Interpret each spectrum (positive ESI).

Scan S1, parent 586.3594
x=81.0694 y=285 = C6H9+; x=83.0486 y=504 = C5H7O+; x=91.0530 y=539 = C7H7+; x=93.0679 y=469; x=95.0482 y=738 = C6H7O+; x=95.0858 y=476 = C7H11+; x=99.0416 y=365; x=105.0693 y=948 = C8H9+; x=107.0848 y=631 = C8H11+; x=109.0622 y=616; x=109.1003 y=506 = C8H13+; x=117.0698 y=380 = C9H9+; x=119.0842 y=721 = C9H11+; x=121.0645 y=323 = C8H9O+; x=121.1011 y=518; x=125.0955 y=874 = C8H13O+; x=131.0865 y=584; x=133.1007 y=818; x=135.0804 y=284 = C9H11O+; x=137.0962 y=301 = C9H13O+; x=141.0888 y=407; x=142.0754 y=273; x=143.0872 y=610; x=145.1017 y=999; x=147.0831 y=470; x=147.1182 y=480; x=149.0942 y=729; x=156.0909 y=320; x=157.1009 y=604 = C12H13+; x=159.1180 y=342; x=161.0963 y=297; x=169.1015 y=586; x=171.1190 y=425; x=181.1002 y=276 = C14H13+; x=201.1290 y=267; x=586.3535 y=508 = C30H52NO10+ precursor
Ion C30H52NO10+, likely [M+NH4]+ of C30H48O10; structure open. Estimated probability 0.96. Retention 173 s.

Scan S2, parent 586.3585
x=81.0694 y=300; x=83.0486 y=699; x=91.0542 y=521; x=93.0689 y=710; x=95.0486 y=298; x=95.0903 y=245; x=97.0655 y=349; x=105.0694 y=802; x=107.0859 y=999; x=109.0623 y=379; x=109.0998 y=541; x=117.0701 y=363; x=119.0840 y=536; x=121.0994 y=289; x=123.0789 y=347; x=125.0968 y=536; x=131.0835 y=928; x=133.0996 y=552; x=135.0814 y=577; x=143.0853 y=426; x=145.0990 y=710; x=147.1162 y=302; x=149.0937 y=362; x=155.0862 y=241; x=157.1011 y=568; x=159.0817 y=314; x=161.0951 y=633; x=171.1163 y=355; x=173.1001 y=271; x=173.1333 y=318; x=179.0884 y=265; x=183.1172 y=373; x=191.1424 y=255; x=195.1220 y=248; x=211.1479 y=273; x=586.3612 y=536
Small ions: 171.1163 C13H15+, 157.1011 C12H13+, 147.1162 C11H15+, 143.0853 C11H11+, 105.0694 C8H9+, 95.0486 C6H7O+, 93.0689 C7H9+, 91.0542 C7H7+, 83.0486 C5H7O+, 81.0694 C6H9+. Possible markers: 91.0542 (benzyl or tropylium). Formula: undetermined. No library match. Retention 173 s.

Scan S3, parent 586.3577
x=81.0707 y=412; x=91.0547 y=541 = C7H7+; x=93.0688 y=710 = C7H9+; x=95.0483 y=889 = C6H7O+; x=95.0840 y=568 = C7H11+; x=105.0694 y=932 = C8H9+; x=107.0842 y=858 = C8H11+; x=109.0638 y=427 = C7H9O+; x=109.1027 y=346; x=117.0731 y=421; x=119.0855 y=810 = C9H11+; x=121.0992 y=496; x=123.0822 y=387; x=125.0969 y=962; x=131.0859 y=999; x=133.0993 y=475; x=135.0797 y=509 = C9H11O+; x=137.0938 y=340; x=143.0840 y=464 = C11H11+; x=145.1008 y=972 = C11H13+; x=147.0801 y=407 = C10H11O+; x=147.1151 y=635 = C11H15+; x=149.0942 y=635; x=151.0751 y=330 = C9H11O2+; x=155.0844 y=355 = C12H11+; x=157.0990 y=583; x=159.1135 y=308; x=161.0956 y=426 = C11H13O+; x=171.1165 y=430 = C13H15+; x=173.1311 y=529 = C13H17+; x=181.1001 y=304 = C14H13+; x=189.1298 y=324; x=197.1334 y=298; x=203.1447 y=325; x=241.1628 y=335; x=586.3546 y=730 = C30H52NO10+ precursor
Ion C30H52NO10+, likely [M+NH4]+ of C30H48O10; structure open. Estimated probability 0.96. Retention 174 s.

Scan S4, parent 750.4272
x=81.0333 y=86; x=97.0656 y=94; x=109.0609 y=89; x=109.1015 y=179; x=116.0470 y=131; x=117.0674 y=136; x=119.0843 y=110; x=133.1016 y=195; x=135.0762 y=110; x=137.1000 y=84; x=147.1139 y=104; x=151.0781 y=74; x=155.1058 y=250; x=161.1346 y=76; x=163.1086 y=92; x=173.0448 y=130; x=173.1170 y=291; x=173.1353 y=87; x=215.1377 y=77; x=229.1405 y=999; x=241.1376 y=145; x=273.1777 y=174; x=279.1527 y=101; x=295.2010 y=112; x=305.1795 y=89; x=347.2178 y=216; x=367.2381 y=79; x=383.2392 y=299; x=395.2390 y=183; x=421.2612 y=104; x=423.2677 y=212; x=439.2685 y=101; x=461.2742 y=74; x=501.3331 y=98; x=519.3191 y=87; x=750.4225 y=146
Small ions: 173.1170 C9H17O3+, 155.1058 C9H15O2+, 119.0843 C9H11+, 81.0333 C5H5O+. Formula: undetermined. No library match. Retention 175 s.

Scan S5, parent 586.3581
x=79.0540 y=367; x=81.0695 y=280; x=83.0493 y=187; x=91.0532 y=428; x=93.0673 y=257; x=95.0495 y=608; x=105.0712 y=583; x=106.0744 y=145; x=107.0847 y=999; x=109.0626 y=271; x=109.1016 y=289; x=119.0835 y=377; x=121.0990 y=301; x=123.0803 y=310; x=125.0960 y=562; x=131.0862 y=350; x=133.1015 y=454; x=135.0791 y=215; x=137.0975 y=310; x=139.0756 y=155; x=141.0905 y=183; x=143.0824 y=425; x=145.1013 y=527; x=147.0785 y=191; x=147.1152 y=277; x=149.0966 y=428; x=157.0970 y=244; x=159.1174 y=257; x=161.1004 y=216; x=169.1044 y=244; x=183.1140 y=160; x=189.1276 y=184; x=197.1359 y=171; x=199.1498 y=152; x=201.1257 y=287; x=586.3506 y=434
The ion is C30H52NO10+. A better scan would help confirm this. Retention 176 s.

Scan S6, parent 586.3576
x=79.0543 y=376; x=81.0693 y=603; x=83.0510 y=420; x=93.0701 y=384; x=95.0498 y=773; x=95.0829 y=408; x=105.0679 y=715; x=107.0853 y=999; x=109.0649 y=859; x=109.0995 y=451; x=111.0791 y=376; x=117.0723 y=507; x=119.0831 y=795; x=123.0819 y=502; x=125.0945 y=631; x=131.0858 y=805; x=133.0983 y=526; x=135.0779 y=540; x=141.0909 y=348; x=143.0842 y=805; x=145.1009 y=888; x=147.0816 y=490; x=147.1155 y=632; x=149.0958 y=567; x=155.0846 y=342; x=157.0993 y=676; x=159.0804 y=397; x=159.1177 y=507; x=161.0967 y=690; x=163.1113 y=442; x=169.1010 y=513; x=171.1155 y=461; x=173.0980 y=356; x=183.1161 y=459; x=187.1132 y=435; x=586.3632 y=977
Small ions: 171.1155 C13H15+, 169.1010 C13H13+, 163.1113 C11H15O+, 155.0846 C12H11+, 149.0958 C10H13O+, 147.1155 C11H15+, 145.1009 C11H13+, 143.0842 C11H11+, 141.0909 C8H13O2+, 109.0649 C7H9O+, 107.0853 C8H11+, 93.0701 C7H9+, 81.0693 C6H9+, 79.0543 C6H7+. Formula: undetermined. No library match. Retention 176 s.

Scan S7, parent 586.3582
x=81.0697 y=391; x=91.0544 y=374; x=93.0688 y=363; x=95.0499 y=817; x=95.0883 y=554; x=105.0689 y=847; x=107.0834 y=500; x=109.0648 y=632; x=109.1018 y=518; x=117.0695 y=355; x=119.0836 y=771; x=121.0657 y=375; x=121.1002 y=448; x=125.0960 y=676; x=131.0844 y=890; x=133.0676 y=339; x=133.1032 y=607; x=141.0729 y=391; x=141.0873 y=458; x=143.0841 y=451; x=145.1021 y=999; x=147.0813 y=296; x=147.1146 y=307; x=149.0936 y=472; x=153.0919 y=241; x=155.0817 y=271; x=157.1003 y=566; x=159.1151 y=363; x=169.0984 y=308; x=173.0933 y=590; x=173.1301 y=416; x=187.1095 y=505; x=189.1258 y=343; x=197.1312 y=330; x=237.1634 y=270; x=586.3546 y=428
The ion is C30H52NO10+. A better scan would help confirm this. Retention 177 s.

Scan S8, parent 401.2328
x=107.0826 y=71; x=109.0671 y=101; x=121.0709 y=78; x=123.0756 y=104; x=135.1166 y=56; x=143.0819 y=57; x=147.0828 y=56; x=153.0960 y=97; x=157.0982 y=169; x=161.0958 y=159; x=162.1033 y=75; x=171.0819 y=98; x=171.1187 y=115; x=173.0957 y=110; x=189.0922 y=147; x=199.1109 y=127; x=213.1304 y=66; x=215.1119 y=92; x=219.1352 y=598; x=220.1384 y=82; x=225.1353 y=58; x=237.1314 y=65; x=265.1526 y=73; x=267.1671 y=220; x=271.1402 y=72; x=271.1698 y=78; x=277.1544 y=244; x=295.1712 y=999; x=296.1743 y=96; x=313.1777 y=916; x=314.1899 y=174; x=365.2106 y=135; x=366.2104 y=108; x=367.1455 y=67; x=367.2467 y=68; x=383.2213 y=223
Mass differences fit H2O to 383.2213, 2 H2O to 365.2106. Small ions: 135.1166 C10H15+. Formula: undetermined. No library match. Retention 177 s.

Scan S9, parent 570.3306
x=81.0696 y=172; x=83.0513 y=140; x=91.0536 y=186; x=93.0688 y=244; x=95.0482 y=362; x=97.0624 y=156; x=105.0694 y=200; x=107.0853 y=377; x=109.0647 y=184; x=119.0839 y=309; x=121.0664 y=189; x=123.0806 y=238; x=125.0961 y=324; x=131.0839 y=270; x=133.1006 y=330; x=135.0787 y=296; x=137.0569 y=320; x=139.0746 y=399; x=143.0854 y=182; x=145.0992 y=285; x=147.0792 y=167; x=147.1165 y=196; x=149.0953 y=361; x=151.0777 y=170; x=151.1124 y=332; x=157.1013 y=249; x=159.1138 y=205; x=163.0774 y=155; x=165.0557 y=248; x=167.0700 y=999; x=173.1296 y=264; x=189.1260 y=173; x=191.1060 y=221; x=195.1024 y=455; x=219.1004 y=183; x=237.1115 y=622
Small ions: 167.0700 C9H11O3+, 149.0953 C10H13O+, 147.1165 C11H15+, 143.0854 C11H11+, 125.0961 C8H13O+, 109.0647 C7H9O+, 107.0853 C8H11+, 105.0694 C8H9+, 93.0688 C7H9+, 91.0536 C7H7+, 81.0696 C6H9+. Possible markers: 91.0536 (benzyl or tropylium). Formula: undetermined. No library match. Retention 177 s.

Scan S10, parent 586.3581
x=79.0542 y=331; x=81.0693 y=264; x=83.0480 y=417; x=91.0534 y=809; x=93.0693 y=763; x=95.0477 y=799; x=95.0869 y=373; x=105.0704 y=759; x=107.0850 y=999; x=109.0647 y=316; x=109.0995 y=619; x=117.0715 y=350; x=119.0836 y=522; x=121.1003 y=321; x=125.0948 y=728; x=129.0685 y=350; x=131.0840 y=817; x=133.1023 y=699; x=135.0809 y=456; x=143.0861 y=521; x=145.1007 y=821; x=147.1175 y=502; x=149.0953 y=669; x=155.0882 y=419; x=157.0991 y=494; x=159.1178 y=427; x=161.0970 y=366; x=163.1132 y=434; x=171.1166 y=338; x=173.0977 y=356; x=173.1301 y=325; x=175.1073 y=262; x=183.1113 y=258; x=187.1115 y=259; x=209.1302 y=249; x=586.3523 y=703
The ion is C30H52NO10+. A better scan would help confirm this. Retention 178 s.

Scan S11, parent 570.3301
x=81.0702 y=179 = C6H9+; x=93.0702 y=340 = C7H9+; x=95.0481 y=220 = C6H7O+; x=95.0837 y=176; x=99.0425 y=164 = C5H7O2+; x=105.0689 y=158 = C8H9+; x=107.0850 y=359 = C8H11+; x=109.0623 y=185; x=109.0995 y=185; x=119.0851 y=251 = C9H11+; x=121.0992 y=144; x=125.0949 y=382 = C8H13O+; x=131.0856 y=251 = C10H11+; x=133.1010 y=343; x=135.0795 y=157 = C9H11O+; x=137.0578 y=240; x=139.0744 y=373 = C8H11O2+; x=145.1002 y=282 = C11H13+; x=147.1153 y=191 = C11H15+; x=149.0932 y=247; x=151.0741 y=197 = C9H11O2+; x=151.1103 y=237 = C10H15O+; x=157.1034 y=185; x=161.0974 y=201; x=165.0538 y=285 = C9H9O3+; x=165.0896 y=186 = C10H13O2+; x=167.0692 y=999 = C9H11O3+; x=173.0982 y=180; x=173.1343 y=170; x=175.1090 y=204; x=177.0919 y=230; x=177.1272 y=155 = C12H17O+; x=191.1048 y=213 = C12H15O2+; x=195.1041 y=395 = C14H13N+•; x=219.1008 y=250 = C13H15O3+; x=237.1116 y=685 = C13H17O4+
Ion formula probably C29H48NO10+. Estimated probability 0.76. Retention 179 s.

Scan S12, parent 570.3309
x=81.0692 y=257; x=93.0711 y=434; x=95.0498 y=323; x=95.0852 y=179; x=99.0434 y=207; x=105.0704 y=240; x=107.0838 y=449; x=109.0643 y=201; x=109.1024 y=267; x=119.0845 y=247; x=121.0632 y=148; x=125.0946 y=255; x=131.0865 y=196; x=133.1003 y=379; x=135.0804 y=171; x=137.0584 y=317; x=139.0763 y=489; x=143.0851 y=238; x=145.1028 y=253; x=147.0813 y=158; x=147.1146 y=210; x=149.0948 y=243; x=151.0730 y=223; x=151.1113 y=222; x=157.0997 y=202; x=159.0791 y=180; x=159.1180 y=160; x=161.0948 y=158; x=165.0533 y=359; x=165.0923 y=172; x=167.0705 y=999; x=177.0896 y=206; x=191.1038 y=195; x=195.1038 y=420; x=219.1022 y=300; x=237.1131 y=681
Small ions: 157.0997 C12H13+, 151.1113 C10H15O+, 143.0851 C11H11+, 135.0804 C9H11O+, 119.0845 C9H11+, 109.0643 C7H9O+, 99.0434 C5H7O2+, 95.0852 C7H11+, 81.0692 C6H9+. Formula: undetermined. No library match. Retention 180 s.

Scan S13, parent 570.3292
x=81.0717 y=211; x=93.0680 y=346; x=95.0494 y=375 = C6H7O+; x=95.0846 y=185 = C7H11+; x=97.0647 y=191 = C6H9O+; x=99.0443 y=300 = C5H7O2+; x=105.0696 y=478 = C8H9+; x=107.0845 y=405 = C8H11+; x=109.0642 y=332 = C7H9O+; x=109.1014 y=182 = C8H13+; x=119.0874 y=208; x=121.0646 y=350 = C8H9O+; x=121.1000 y=284; x=123.0800 y=259 = C8H11O+; x=125.0965 y=714; x=131.0849 y=249 = C10H11+; x=133.1026 y=252; x=137.0581 y=521 = C8H9O2+; x=139.0744 y=432 = C8H11O2+; x=143.0860 y=282; x=145.1009 y=422 = C11H13+; x=147.0816 y=196; x=149.0958 y=311 = C10H13O+; x=151.1119 y=251 = C10H15O+; x=157.1014 y=284; x=159.1186 y=221; x=161.0955 y=263 = C11H13O+; x=165.0542 y=567 = C9H9O3+; x=165.0926 y=265; x=167.0689 y=999 = C9H11O3+; x=171.1189 y=173; x=173.0984 y=188; x=173.1301 y=178; x=191.1031 y=267; x=195.1023 y=576 = C14H13N+•; x=237.1127 y=748 = C16H15NO+•
Ion formula probably C29H48NO10+. Estimated probability 0.76. Retention 181 s.

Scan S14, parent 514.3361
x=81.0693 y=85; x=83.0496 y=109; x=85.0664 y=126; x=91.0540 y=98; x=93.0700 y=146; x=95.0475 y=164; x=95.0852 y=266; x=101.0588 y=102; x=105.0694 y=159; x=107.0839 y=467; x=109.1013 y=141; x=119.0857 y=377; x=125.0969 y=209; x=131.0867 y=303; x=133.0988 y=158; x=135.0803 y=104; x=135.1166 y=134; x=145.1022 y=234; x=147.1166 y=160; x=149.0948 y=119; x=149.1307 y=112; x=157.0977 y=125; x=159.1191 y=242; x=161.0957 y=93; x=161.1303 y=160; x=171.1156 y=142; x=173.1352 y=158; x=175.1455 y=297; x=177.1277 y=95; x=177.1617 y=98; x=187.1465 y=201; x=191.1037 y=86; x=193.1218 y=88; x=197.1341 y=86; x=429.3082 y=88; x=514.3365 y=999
Ion formula probably C27H48NO8+. A better scan would help confirm this. Retention 182 s.

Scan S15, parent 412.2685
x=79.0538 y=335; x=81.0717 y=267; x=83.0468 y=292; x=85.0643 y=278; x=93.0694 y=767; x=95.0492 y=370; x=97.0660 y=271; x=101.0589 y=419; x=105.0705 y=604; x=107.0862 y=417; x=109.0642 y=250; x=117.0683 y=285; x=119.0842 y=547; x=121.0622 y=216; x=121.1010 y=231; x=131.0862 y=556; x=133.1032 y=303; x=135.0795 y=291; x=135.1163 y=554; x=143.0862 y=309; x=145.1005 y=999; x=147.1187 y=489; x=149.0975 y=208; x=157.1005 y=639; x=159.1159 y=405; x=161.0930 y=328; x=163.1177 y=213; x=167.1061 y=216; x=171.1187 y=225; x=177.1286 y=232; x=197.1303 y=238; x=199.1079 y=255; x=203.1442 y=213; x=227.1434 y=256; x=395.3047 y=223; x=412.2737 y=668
Small ions: 159.1159 C12H15+, 157.1005 C12H13+, 145.1005 C11H13+, 135.1163 C10H15+, 135.0795 C9H11O+, 119.0842 C9H11+, 109.0642 C7H9O+, 95.0492 C6H7O+, 93.0694 C7H9+, 85.0643 C5H9O+, 79.0538 C6H7+. Formula: undetermined. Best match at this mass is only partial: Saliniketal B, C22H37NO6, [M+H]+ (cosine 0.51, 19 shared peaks). Retention 183 s.

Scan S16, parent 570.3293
x=81.0701 y=420 = C6H9+; x=93.0694 y=432 = C7H9+; x=95.0486 y=416 = C6H7O+; x=99.0424 y=269; x=105.0676 y=449; x=107.0849 y=528 = C8H11+; x=109.0652 y=405; x=109.1001 y=226 = C8H13+; x=119.0851 y=431 = C9H11+; x=121.0646 y=394 = C8H9O+; x=121.1012 y=314; x=125.0950 y=646 = C8H13O+; x=131.0863 y=278; x=133.1002 y=380; x=135.0815 y=364; x=137.0589 y=549 = C8H9O2+; x=139.0748 y=651 = C8H11O2+; x=143.0864 y=390; x=145.1007 y=386 = C11H13+; x=147.0776 y=217; x=147.1175 y=284; x=159.1158 y=273 = C12H15+; x=161.0923 y=201; x=163.1102 y=390 = C11H15O+; x=165.0541 y=602 = C9H9O3+; x=167.0695 y=999 = C9H11O3+; x=171.1142 y=205; x=173.0960 y=239 = C12H13O+; x=173.1310 y=253 = C13H17+; x=177.0901 y=353 = C11H13O2+; x=185.1328 y=202; x=193.0825 y=206; x=195.1011 y=461 = C11H15O3+; x=205.1183 y=204; x=219.1027 y=326 = C16H13N+•; x=237.1116 y=773 = C13H17O4+
Ion formula probably C29H48NO10+. Estimated probability 0.76. Retention 183 s.

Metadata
Sample origin: Euphorbia amygdaloides
Acquired on: Maxis II q-TOF
Preparation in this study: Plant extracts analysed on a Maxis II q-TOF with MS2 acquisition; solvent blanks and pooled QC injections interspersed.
Title: Various plant parts
Repository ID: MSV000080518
